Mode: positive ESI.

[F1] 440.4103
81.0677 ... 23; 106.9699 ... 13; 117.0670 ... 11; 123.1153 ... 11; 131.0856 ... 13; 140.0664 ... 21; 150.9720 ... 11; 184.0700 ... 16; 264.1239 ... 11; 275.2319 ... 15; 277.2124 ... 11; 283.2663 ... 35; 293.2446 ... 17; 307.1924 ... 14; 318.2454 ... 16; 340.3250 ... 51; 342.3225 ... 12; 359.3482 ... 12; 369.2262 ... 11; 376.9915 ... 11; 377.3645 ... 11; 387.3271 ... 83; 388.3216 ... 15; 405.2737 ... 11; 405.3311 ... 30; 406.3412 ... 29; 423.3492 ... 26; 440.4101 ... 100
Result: Tentative composition C27H54NO3+. This scan alone may not settle the call. Some main peaks are unassigned, so the spectrum may be mixed. Retention 8.3 min.

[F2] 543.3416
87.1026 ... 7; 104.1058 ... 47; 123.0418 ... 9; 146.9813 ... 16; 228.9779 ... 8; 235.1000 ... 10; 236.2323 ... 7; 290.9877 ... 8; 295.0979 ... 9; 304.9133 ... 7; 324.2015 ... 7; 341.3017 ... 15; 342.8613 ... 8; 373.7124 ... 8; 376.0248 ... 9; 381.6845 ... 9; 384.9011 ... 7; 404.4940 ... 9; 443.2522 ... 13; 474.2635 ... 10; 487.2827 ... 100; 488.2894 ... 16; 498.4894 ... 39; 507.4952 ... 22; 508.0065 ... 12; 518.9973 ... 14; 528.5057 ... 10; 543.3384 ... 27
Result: Tentative composition C27H53NaO7P+. Another ion of the same compound would help confirm this. Retention 8.3 min.

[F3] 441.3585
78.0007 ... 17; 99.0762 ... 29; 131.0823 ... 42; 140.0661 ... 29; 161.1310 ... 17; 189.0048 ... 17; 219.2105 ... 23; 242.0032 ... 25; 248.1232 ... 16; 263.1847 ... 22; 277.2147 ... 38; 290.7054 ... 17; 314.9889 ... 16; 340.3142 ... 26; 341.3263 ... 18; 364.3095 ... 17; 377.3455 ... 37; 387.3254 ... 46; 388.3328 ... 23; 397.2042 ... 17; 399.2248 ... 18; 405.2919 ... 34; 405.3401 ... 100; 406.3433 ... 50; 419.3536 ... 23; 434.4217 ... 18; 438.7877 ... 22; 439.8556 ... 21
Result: Tentative composition C26H49O5+. This scan alone may not settle the call. Some main peaks are unassigned, so the spectrum may be mixed. Retention 8.3 min.

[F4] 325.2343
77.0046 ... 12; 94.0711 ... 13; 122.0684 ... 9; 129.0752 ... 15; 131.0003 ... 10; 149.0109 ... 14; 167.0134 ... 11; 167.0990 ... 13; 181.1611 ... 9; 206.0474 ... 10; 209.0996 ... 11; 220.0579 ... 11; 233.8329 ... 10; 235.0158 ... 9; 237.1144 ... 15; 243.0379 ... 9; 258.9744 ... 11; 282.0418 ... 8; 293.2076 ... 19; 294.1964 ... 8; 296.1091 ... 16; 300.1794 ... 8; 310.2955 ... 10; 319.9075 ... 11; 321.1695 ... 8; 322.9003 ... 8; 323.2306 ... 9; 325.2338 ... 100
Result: The ion is C17H34NaO4+. Another ion of the same compound would help confirm this. Retention 8.3 min.

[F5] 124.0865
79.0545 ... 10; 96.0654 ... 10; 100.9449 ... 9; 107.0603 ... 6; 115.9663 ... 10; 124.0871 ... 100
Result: Likely formula C6H9N3 ([M+H]+, ion C6H10N3+). Retention 8.3 min.

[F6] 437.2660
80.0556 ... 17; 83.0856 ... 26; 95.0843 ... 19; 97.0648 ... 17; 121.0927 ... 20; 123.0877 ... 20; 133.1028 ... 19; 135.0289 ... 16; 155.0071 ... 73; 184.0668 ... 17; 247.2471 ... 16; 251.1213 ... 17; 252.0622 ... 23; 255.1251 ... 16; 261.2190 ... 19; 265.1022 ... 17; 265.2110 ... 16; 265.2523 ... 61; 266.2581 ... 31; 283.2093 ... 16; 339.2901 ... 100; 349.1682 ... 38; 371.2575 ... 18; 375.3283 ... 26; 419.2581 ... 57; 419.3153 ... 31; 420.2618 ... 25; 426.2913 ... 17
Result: Probably LPA 18:1, C21H41O7P, as [M+H]+. Some main peaks are unassigned, so the spectrum may be mixed. Retention 8.3 min.

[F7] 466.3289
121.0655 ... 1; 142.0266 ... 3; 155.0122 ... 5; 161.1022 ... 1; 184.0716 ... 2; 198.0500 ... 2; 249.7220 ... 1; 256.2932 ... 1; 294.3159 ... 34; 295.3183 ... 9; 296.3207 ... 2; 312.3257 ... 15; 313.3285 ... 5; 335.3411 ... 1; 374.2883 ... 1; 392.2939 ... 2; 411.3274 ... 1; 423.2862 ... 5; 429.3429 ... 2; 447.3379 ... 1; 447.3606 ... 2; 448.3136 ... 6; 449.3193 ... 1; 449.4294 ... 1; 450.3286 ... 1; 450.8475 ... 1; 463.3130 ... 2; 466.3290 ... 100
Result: A weak lead: LPE O-18:1, C23H48NO6P, [M+H]+. This scan alone may not settle the call. Confidence 0.54. Retention 8.4 min.
Annotated peaks: m/z 466.3290 C23H49NO6P+ precursor; m/z 423.2862 C21H44O6P+; m/z 312.3257 C20H42NO+; m/z 294.3159 C20H40N+; m/z 142.0266 C2H9NO4P+

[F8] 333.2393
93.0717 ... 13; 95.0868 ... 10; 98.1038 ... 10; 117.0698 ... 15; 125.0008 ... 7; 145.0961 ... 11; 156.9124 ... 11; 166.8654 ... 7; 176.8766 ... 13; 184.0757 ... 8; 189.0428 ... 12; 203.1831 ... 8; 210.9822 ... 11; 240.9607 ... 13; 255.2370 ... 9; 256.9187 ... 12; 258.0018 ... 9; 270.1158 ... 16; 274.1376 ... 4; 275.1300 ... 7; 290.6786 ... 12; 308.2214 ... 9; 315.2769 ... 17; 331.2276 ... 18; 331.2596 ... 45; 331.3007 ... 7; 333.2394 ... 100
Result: By mass alone: 117.0698 C9H9+. Formula: undetermined. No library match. Retention 8.4 min.

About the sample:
Sample origin: Homo sapiens
Instrument: maXis 4G
Preparation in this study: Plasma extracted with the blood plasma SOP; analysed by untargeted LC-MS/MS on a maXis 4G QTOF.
Material: blood plasma
Clinical group: liver cirrhosis
Data set: Nobel twin study blood plasma
